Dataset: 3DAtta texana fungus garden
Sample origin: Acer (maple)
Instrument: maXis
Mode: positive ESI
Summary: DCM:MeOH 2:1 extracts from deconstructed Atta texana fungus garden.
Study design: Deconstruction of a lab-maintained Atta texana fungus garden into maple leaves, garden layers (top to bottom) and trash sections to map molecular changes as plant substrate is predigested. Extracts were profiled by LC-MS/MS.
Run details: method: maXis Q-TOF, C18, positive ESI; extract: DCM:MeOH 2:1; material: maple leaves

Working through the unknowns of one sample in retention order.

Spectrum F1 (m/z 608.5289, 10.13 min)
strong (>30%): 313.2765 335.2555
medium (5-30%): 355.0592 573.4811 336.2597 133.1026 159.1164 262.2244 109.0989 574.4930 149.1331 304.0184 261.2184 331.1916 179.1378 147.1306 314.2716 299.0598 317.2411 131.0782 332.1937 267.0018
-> Small ions: 159.1164 C12H15+, 149.1331 C11H17+. Formula: undetermined. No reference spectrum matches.

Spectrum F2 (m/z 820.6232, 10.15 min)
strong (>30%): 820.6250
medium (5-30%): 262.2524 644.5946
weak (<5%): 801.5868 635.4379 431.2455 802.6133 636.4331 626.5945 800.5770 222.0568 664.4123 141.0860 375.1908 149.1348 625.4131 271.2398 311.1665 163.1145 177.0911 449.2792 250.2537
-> Tentatively the lipid HexCer 40:2;O3 (C46H87NO9, [M+Na]+). Another ion of the same compound would help confirm this. Confidence 0.58.
Peak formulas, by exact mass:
177.0911 C11H13O2+
222.0568 C5H13NNaO7+
250.2537 C17H32N+
262.2524 C18H32N+
635.4379 C34H62NNaO8+•
644.5946 C40H79NNaO3+
802.6133 C46H85NNaO8+ (loss of H2O)
820.6250 precursor

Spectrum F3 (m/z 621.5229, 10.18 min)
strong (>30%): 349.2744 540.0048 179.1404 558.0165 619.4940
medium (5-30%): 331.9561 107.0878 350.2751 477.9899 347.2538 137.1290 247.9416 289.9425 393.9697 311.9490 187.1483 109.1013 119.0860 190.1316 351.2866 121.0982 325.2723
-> Small ions: 119.0860 C9H11+, 109.1013 C8H13+. Formula: undetermined. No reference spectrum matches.

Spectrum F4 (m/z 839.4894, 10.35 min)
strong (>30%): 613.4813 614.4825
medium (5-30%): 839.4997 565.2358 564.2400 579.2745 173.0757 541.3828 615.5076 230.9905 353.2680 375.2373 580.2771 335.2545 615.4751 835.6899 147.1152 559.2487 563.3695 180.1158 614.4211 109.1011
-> Small ions: 109.1011 C8H13+. Formula: undetermined. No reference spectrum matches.

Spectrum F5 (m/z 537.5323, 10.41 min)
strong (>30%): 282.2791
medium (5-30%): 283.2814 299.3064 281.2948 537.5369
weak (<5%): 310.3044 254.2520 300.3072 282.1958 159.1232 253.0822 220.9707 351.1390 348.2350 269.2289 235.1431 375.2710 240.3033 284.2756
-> Tentatively N-[2-(hexadecanoylamino)ethyl]hexadecanamide, CCCCCCCCCCCCCCCC(=O)NCCNC(=O)CCCCCCCCCCCCCCC or a related isomer (C34H68N2O2, [M+H]+). Likely class: Fatty Acyls. Confidence 0.67.
Chance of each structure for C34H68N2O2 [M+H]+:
N-[2-(hexadecanoylamino)ethyl]hexadecanamide, CCCCCCCCCCCCCCCC(=O)NCCNC(=O)CCCCCCCCCCCCCCC, p=0.67
none of these, p=0.33
Peak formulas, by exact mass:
281.2948 C18H37N2+
282.2791 C18H36NO+
299.3064 C18H39N2O+
537.5369 precursor

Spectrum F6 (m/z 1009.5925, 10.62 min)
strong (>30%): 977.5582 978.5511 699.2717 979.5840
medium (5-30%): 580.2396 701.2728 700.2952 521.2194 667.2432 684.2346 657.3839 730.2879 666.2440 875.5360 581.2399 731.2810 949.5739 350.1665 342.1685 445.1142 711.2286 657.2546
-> Mass differences fit CH2O to 979.5840, CH5N to 978.5511, C2H4O2 to 949.5739. Formula: undetermined. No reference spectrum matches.

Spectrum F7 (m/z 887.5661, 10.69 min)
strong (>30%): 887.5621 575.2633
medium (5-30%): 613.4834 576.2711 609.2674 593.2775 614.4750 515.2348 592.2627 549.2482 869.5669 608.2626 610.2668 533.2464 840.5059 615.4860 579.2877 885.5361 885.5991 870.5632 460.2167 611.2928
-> Ion formula probably C55H75N4O6+. Likely class: Tetrapyrroles and derivatives. Confidence 0.60.
Chance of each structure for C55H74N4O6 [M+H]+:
Bacteriochlorophyll B, CC=C1c2cc3[nH]c4c(c3C)C(=O)C(C(=O)OC)c4c3nc(cc4[nH]c(cc(n2)C1C)c(C(C)=O)c4C)C(C)C3CCC(=O)OCC=C(C)CCCC(C)CCCC(C)CCCC(C)C, p=0.08
C=Cc1c(C)c2cc3nc(c4c5[nH]c(cc6nc(cc1[nH]2)C(CO)=C6CC)c(C)c5C(O)=C4C(=O)OC)C(CCC(=O)OCC=C(C)CCCC(C)CCCC(C)CCCC(C)C)C3C, p=0.06
CCC1=C(C)c2cc3[nH]c(cc4nc(c5c6[nH]c(cc1n2)c(C)c6C(=O)C5C(=O)OC)C(CCC(=O)OCC=C(C)CCCC(C)CCCC(C)CCCC(C)C)C4C)c(C)c3C(C)=O, p=0.04
C=Cc1c2[nH]c(c1C)C=C1NC(=C3c4[nH]c(c(C)c4C(=O)C3C(=O)OC)C=c3[nH]c(c(C=O)c3CC)=C2)C(CCC(=O)OCC=C(C)CCCC(C)CCCC(C)CCCC(C)C)C1C, p=0.04
none of these, p=0.78
Peak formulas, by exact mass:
515.2348 C34H31N2O3+
549.2482 C33H33N4O4+
575.2633 C35H35N4O4+
576.2711 C37H38NO5+
579.2877 C36H39N2O5+
593.2775 C35H37N4O5+
608.2626 C35H36N4O6+•
609.2674 C35H37N4O6+
840.5059 C54H68N2O6+•
887.5621 precursor

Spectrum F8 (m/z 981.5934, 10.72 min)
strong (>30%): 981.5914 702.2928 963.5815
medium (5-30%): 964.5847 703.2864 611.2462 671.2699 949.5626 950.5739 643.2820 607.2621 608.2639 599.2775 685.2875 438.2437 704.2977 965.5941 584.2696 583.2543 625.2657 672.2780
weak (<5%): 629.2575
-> Mass differences fit H2O to 963.5815, CH4O to 949.5626. Formula: undetermined. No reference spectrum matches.

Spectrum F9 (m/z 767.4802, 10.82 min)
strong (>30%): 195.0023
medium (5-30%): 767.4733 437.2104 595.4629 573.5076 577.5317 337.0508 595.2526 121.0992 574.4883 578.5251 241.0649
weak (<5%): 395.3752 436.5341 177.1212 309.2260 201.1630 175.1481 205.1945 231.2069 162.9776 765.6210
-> Ion formula probably C40H73NaO10P+.
Peak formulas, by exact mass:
175.1481 C13H19+
195.0023 C3H9NaO6P+
201.1630 C15H21+
205.1945 C15H25+
309.2260 C15H33O6+
573.5076 C34H69O6+
577.5317 C39H70NaO+
767.4733 precursor

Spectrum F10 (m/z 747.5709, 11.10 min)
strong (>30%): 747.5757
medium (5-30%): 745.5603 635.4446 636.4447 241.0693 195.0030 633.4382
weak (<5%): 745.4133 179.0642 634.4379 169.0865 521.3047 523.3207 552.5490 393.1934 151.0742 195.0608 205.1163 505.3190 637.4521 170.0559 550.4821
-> Ion formula probably C43H80NaO8+. Another ion of the same compound would help confirm this.

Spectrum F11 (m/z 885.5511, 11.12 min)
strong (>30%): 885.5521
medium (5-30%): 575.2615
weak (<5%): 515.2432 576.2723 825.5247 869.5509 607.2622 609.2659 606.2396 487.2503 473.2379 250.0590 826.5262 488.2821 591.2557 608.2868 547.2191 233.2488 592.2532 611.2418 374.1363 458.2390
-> Ion formula probably C55H73N4O6+. The call may need more than this one scan. Confidence 0.68.
Peak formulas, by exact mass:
250.0590 C11H10N2O5+•
458.2390 C25H34N2O6+•
473.2379 C24H33N4O6+
488.2821 C34H36N2O+•
547.2191 C34H31N2O5+
575.2615 C35H35N4O4+
576.2723 C37H38NO5+
591.2557 C35H35N4O5+
592.2532 C36H36N2O6+•
608.2868 C37H40N2O6+•
885.5521 precursor

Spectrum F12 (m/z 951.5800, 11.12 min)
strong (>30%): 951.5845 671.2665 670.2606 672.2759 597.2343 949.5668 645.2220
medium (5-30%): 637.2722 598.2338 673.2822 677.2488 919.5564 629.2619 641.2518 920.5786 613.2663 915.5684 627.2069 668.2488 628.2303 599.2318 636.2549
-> Mass differences fit CH4O to 919.5564. Formula: undetermined. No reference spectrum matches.

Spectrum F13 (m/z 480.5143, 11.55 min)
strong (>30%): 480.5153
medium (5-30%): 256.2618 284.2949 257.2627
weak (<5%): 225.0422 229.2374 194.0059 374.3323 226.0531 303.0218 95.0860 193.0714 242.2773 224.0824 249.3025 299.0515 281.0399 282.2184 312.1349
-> Ion formula probably C32H66NO+.

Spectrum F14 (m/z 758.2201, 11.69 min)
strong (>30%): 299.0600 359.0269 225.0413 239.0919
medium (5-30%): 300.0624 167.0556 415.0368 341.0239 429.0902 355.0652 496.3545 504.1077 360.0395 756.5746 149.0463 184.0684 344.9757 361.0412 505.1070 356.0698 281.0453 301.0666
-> Likely siloxane background ion. Confidence 0.95.

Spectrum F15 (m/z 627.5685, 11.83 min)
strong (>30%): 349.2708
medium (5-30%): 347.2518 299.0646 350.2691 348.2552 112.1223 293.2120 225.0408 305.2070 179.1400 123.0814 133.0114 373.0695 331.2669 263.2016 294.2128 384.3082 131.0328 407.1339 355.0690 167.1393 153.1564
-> Ranked ion formulas (unconfirmed): C37H75N2O5+ (55% of fragment height). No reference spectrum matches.

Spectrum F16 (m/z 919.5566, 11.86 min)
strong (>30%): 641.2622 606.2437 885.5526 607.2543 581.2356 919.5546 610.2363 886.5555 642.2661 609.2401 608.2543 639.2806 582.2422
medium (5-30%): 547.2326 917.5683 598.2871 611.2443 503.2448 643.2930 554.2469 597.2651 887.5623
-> Ion formula probably C55H75N4O8+. Likely class: Tetrapyrroles and derivatives. Confidence 0.60.
Chance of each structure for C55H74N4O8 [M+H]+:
C=CC1=C(C)C2=NC1=CC1=NC(=C(CC)C1=CO)C=C1N=C(C(C(=O)O)=C1C)C(C(O)(O)C(C)=O)=C1NC(=C2)C(C)C1CCC(=O)OCC=C(C)CCCC(C)CCCC(C)CCCC(C)C, p=0.20
none of these, p=0.80
Peak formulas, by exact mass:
554.2469 C29H36N3O8+
581.2356 C33H33N4O6+
598.2871 C35H40N3O6+
606.2437 C35H34N4O6+•
607.2543 C35H35N4O6+
608.2543 C36H36N2O7+•
639.2806 C36H39N4O7+
641.2622 C35H37N4O8+
643.2930 C41H41NO6+•
919.5546 precursor
